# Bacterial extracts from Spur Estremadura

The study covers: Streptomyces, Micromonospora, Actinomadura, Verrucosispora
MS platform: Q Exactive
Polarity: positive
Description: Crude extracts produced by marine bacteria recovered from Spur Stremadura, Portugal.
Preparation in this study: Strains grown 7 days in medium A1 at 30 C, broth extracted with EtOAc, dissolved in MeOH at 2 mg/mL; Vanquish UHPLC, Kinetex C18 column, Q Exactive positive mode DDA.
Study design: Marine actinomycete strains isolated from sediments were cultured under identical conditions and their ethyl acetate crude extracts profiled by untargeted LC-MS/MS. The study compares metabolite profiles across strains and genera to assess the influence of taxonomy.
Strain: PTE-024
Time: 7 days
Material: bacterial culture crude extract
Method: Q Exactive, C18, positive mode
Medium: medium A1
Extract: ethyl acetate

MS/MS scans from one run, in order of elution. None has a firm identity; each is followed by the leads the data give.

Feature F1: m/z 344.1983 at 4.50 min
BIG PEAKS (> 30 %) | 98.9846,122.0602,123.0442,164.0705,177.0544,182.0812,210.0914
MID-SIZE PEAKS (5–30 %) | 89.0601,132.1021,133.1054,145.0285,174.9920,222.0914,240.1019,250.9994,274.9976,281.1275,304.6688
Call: Small ions: 132.1021 C6H14NO2+, 123.0442 C7H7O2+, 122.0602 C7H8NO+, 89.0601 C4H9O2+.

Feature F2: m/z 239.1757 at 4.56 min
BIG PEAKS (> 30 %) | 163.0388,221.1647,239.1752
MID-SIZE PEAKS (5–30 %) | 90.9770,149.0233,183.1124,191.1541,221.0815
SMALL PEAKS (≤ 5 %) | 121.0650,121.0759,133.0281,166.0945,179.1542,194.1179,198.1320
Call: Best ion formula, uncertain: C13H23N2O2+. Some main peaks are unassigned, so the spectrum may be mixed.

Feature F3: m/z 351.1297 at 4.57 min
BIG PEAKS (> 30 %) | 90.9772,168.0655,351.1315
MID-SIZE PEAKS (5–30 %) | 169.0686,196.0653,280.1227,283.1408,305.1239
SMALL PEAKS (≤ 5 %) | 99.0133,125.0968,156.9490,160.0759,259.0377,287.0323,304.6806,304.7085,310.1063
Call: Precursor loses CH2O2 to 305.1239. Small ions: 125.0968 C8H13O+.

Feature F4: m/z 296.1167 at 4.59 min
BIG PEAKS (> 30 %) | 212.0599 [C7H10N5OS+ (loss of C5H8O)]
MID-SIZE PEAKS (5–30 %) | 234.1099,261.0806 [C12H13N4OS+ (loss of H2O + NH3)],278.1054,296.1172 [C12H18N5O2S+ precursor]
SMALL PEAKS (≤ 5 %) | 224.0603
Call: Best ion formula, uncertain: C12H18N5O2S+. Confidence 0.57.

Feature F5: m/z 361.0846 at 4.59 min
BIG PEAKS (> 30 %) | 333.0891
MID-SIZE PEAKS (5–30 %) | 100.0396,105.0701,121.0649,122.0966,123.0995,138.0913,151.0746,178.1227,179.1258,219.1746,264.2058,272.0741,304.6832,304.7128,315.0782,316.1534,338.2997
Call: Precursor loses CO to 333.0891. Tentative formulas, best first: C17H17N2O5S+ 0.63. The first would be C17H16N2O5S as [M+H]+. If C17H17N2O5S+: fragments: 333.0891 C16H17N2O4S+, 315.0782 C16H15N2O3S+, 272.0741 C15H14NO2S+, 151.0746 C9H11O2+, 138.0913 C8H12NO+, 122.0966 C8H12N+, 121.0649 C8H9O+, 105.0701 C8H9+, 100.0396 C4H6NO2+.

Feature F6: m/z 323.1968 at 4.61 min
BIG PEAKS (> 30 %) | 114.0915 [C6H12NO+],144.0443 [C9H6NO+],218.1174 [C13H16NO2+],236.1278 [C13H18NO3+ (loss of C4H9NO)],278.1383 [C15H20NO4+ (loss of C2H7N)]
MID-SIZE PEAKS (5–30 %) | 84.0812 [C5H10N+],96.0812 [C6H10N+],121.0284 [C7H5O2+],126.0915 [C7H12NO+],174.0547 [C10H8NO2+],176.0704 [C10H10NO2+],201.0908,219.1010 [C13H15O3+]
SMALL PEAKS (≤ 5 %) | 90.9771,118.0653,173.0960,200.1063,260.1290
Call: Best ion formula, uncertain: C17H27N2O4+. Confidence 0.57.

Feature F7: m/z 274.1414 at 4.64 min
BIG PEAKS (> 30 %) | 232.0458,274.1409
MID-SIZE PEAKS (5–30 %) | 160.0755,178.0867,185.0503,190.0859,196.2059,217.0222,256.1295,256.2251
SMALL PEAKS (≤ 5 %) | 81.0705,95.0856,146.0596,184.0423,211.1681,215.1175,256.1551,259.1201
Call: Composition C14H21NNaO3+; not identified further. Another ion of the same compound would help confirm this.

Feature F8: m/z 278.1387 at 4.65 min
BIG PEAKS (> 30 %) | 114.0915 [C6H12NO+],121.0285 [C7H5O2+],213.9224,218.1174 [C13H16NO2+ (loss of C2H4O2)]
MID-SIZE PEAKS (5–30 %) | 84.0813 [C5H10N+],90.9771,93.0703 [C7H9+],96.0811 [C6H10N+],126.0914 [C7H12NO+],183.9120,201.0909 [C13H13O2+ (loss of C2H7NO2)],201.1638,231.9327,236.1278 [C13H18NO3+ (loss of C2H2O)],236.9383,278.1383 [C15H20NO4+ precursor]
SMALL PEAKS (≤ 5 %) | 145.1010 [C11H13+],200.1069 [C13H14NO+ (loss of C2H6O3)]
Call: Ion C15H20NO4+, likely [M+H]+ of C15H19NO4; structure open. Confidence 0.84.

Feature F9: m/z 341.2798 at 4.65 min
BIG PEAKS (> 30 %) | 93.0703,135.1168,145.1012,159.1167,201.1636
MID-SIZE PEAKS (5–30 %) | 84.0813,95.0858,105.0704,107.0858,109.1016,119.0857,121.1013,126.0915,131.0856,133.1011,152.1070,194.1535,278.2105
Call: Tentative formulas, best first: C19H37N2O3+ 0.65. The first would be C19H36N2O3 as [M+H]+. If C19H37N2O3+: main product ions: 278.2105 C17H28NO2+, 194.1535 C12H20NO+, 159.1167 C12H15+, 152.1070 C9H14NO+, 145.1012 C11H13+, 135.1168 C10H15+, 133.1011 C10H13+, 131.0856 C10H11+, 126.0915 C7H12NO+, 121.1013 C9H13+, 119.0857 C9H11+, 109.1016 C8H13+, 107.0858 C8H11+, 105.0704 C8H9+, 95.0858 C7H11+, 93.0703 C7H9+, 84.0813 C5H10N+. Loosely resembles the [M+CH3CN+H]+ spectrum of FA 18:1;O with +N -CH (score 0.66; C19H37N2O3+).

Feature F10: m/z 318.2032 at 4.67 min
BIG PEAKS (> 30 %) | 318.2037 [C17H29NNaO3+ precursor]
MID-SIZE PEAKS (5–30 %) | 150.0888 [C7H13NNaO+],178.0837 [C8H13NNaO2+],213.1022,214.1234,234.1458 [C12H21NNaO2+ (loss of C5H8O)],251.1644 [C15H23O3+ (loss of C2H6NNa)]
SMALL PEAKS (≤ 5 %) | 123.0808 [C8H11O+],151.1116 [C10H15O+],169.1219 [C10H17O2+],218.1520 [C12H21NNaO+],220.1780,253.8799,258.1501,273.1590,276.8705,277.1772 [C15H26NaO3+ (loss of C2H3N)],300.0690
Call: Best ion formula, uncertain: C17H29NNaO3+. Confidence 0.61.

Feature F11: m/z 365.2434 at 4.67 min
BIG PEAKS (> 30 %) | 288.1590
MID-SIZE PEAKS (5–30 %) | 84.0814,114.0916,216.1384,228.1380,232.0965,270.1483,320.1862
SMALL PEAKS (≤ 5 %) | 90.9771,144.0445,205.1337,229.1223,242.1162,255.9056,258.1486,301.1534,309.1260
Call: Precursor loses C2H7N to 320.1862. Small ions: 114.0916 C6H12NO+, 84.0814 C5H10N+. Tentative formulas, best first: C20H33N2O4+ 0.46.

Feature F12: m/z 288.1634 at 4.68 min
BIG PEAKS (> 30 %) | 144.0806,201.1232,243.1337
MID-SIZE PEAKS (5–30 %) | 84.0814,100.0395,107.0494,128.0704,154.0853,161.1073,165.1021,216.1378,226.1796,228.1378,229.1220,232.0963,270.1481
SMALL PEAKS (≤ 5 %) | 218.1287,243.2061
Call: Small ions: 100.0395 C4H6NO2+, 84.0814 C5H10N+.

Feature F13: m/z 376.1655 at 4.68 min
BIG PEAKS (> 30 %) | 95.0495 [C6H7O+],168.0805 [C12H10N+],180.0806 [C13H10N+],201.0607,210.0915 [C14H12NO+],222.0908 [C15H12NO+],223.0990 [C15H13NO+•],228.0476,256.0424,294.1232 [C17H16N3O2+ (loss of C5H6O)],376.1639 [C22H22N3O3+ precursor]
MID-SIZE PEAKS (5–30 %) | 130.0654 [C9H8N+],164.0929,169.0758 [C11H9N2+],200.0529,224.1070 [C15H14NO+],257.0498,266.1289 [C16H16N3O+]
Call: Composition C22H22N3O3+; not identified further. Another ion of the same compound would help confirm this. Confidence 0.90.

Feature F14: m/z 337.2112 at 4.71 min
BIG PEAKS (> 30 %) | 288.1592 [C17H22NO3+ (loss of CH7NO)]
MID-SIZE PEAKS (5–30 %) | 98.0605 [C5H8NO+],144.0444 [C9H6NO+],162.0547 [C9H8NO2+],176.0706 [C10H10NO2+],216.1381 [C14H18NO+],228.1380 [C15H18NO+],232.0967,232.1188,270.1486 [C17H20NO2+ (loss of CH9NO2)],292.1534 [C16H22NO4+ (loss of C2H7N)]
SMALL PEAKS (≤ 5 %) | 154.0859,158.0601,174.0550,207.1011 [C12H15O3+],229.1221 [C15H17O2+],242.1176,296.1396
Call: Best ion formula, uncertain: C18H29N2O4+. Confidence 0.59.

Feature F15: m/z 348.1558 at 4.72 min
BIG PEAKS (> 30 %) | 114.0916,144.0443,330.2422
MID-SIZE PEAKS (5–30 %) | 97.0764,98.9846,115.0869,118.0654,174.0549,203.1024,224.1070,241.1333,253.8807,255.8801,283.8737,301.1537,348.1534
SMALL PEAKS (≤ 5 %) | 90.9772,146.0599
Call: Small ions: 118.0654 C8H8N+, 115.0869 C5H11N2O+, 114.0916 C6H12NO+, 97.0764 C5H9N2+.

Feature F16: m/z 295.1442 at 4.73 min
BIG PEAKS (> 30 %) | 95.0495 [C6H7O+],120.0809 [C8H10N+],236.1067 [C16H14NO+ (loss of C2H5NO)],295.1439 [C18H19N2O2+ precursor]
MID-SIZE PEAKS (5–30 %) | 90.9771,154.0649 [C11H8N+],159.0915 [C10H11N2+],194.0961 [C14H12N+],208.1121 [C15H14N+ (loss of C3H5NO2)],213.1019 [C13H13N2O+ (loss of C5H6O)],218.0964 [C16H12N+ (loss of C2H7NO2)],222.1275 [C16H16N+ (loss of C2H3NO2)],267.1488 [C17H19N2O+ (loss of CO)]
SMALL PEAKS (≤ 5 %) | 130.0653 [C9H8N+],158.9641,171.0916 [C11H11N2+],193.0884,201.1026 [C12H13N2O+ (loss of C6H6O)]
Call: Ion C18H19N2O2+, likely [M+H]+ of C18H18N2O2; structure open. Confidence 0.87.

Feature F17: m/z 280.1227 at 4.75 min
BIG PEAKS (> 30 %) | 196.0650 [C7H10N5S+ (loss of C5H8O)],239.1152
MID-SIZE PEAKS (5–30 %) | 90.9771,245.0854 [C12H13N4S+ (loss of H2O + NH3)],262.1118 [C12H16N5S+ (loss of H2O)],280.1231 [C12H18N5OS+ precursor]
SMALL PEAKS (≤ 5 %) | 81.0703,105.0700,203.1794,208.0656 [C8H10N5S+ (loss of C4H8O)],215.9202
Call: Ion C12H18N5OS+, likely [M+H]+ of C12H17N5OS; structure open. Confidence 0.90.
Candidates for C12H17N5OS [M+H]+, with the chance of each: 0.19 CSc1nc(NCC=C(C)CO)c2c(ncn2C)n1; 0.06 CSc1nc(NCC=C(C)CO)c2ncn(C)c2n1 (in silico); 0.04 CSc1nc(N(C)CC=C(C)CO)c2[nH]cnc2n1 (in silico); 0.71 other

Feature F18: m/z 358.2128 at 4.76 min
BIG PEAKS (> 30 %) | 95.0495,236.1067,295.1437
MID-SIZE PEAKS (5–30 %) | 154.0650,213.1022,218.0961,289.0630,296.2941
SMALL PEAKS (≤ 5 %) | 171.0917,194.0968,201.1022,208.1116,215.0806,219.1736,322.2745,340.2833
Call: Small ions: 95.0495 C6H7O+. Tentative formulas, best first: C20H28N3O3+ 0.20.

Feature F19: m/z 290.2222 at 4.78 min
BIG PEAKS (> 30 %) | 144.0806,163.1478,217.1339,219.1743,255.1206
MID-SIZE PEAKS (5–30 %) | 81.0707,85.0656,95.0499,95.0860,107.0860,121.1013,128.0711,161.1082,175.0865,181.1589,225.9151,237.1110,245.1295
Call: Small ions: 163.1478 C12H19+, 144.0806 C10H10N+, 121.1013 C9H13+, 107.0860 C8H11+, 95.0860 C7H11+, 95.0499 C6H7O+, 85.0656 C5H9O+, 81.0707 C6H9+. Tentative formulas, best first: C17H28N3O+ 0.44.

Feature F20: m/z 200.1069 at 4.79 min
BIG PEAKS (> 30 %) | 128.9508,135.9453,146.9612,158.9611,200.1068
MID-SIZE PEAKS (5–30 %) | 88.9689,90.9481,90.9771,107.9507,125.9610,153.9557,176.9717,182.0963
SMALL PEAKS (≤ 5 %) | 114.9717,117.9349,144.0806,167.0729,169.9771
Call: Composition C13H14NO+; not identified further. Some main peaks are unassigned, so the spectrum may be mixed.

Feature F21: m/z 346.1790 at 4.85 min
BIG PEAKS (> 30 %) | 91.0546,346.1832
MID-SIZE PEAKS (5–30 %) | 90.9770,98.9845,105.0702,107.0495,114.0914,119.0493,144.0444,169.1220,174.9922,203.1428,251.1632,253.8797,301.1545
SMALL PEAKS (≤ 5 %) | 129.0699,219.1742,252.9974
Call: Small ions: 107.0495 C7H7O+, 105.0702 C8H9+, 91.0546 C7H7+. Commonly read as 91.0546 (benzyl or tropylium), though other structures fit.

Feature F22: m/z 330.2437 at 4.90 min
BIG PEAKS (> 30 %) | 203.1793 [C15H23+],330.2426 [C21H32NO2+ precursor]
MID-SIZE PEAKS (5–30 %) | 81.0704 [C6H9+],90.9771,95.0859 [C7H11+],98.9845,105.0703 [C8H9+],107.0857 [C8H11+],109.1016 [C8H13+],121.1011 [C9H13+],147.1165 [C11H15+],237.9077,265.9038,285.1877
SMALL PEAKS (≤ 5 %) | 133.1013 [C10H13+],161.1325 [C12H17+],220.9349,265.9860
Call: Best ion formula, uncertain: C21H32NO2+. Confidence 0.76.

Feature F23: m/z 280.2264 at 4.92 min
BIG PEAKS (> 30 %) | 111.0443 [C6H7O2+],133.1012 [C10H13+],135.1168 [C10H15+],161.0088,196.0651,203.1795 [C15H23+ (loss of C2H7NO2)],280.2269 [C17H30NO2+ precursor]
MID-SIZE PEAKS (5–30 %) | 81.0704 [C6H9+],83.0497 [C5H7O+],90.9770,93.0703 [C7H9+],95.0859 [C7H11+],105.0703 [C8H9+],107.0859 [C8H11+],109.1014 [C8H13+],119.0857 [C9H11+],123.1170 [C9H15+],147.1167 [C11H15+]
Call: Best ion formula, uncertain: C17H30NO2+. Confidence 0.78.

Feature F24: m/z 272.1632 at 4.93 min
BIG PEAKS (> 30 %) | 216.1019 [C13H14NO2+ (loss of C4H8)],230.1537 [C15H20NO+ (loss of C2H2O)],272.1642 [C17H22NO2+ precursor]
MID-SIZE PEAKS (5–30 %) | 122.0601 [C7H8NO+],136.0754 [C8H10NO+],148.0756 [C9H10NO+],160.0757 [C10H10NO+],164.0703 [C9H10NO2+],174.0912 [C11H12NO+ (loss of C6H10O)],178.0860 [C10H12NO2+ (loss of C7H10)],188.1072 [C12H14NO+ (loss of C5H8O)],190.0862 [C11H12NO2+ (loss of C6H10)],192.1020 [C11H14NO2+ (loss of C6H8)],202.0865 [C12H12NO2+ (loss of C5H10)],204.1017 [C12H14NO2+ (loss of C5H8)],212.9913,230.1174 [C14H16NO2+ (loss of C3H6)],254.1533 [C17H20NO+ (loss of H2O)]
Call: Ion C17H22NO2+, likely [M+H]+ of C17H21NO2; structure open. Confidence 0.82.

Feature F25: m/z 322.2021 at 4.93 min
BIG PEAKS (> 30 %) | 164.0704 [C9H10NO2+],174.0913 [C11H12NO+],178.0861 [C10H12NO2+],190.0862 [C11H12NO2+],202.1225 [C13H16NO+],216.1018,230.1537 [C15H20NO+ (loss of C3H8O3)],272.1643 [C17H22NO2+ (loss of CH6O2)]
MID-SIZE PEAKS (5–30 %) | 95.0859 [C7H11+],122.0601 [C7H8NO+],136.0757 [C8H10NO+],148.0756 [C9H10NO+],160.0757 [C10H10NO+],202.0861,204.1017 [C12H14NO2+],244.1329 [C15H18NO2+ (loss of C3H10O2)],248.1643 [C15H22NO2+ (loss of C3H6O2)],260.1644 [C16H22NO2+ (loss of C2H6O2)]
Call: Best ion formula, uncertain: C18H28NO4+. Confidence 0.86.
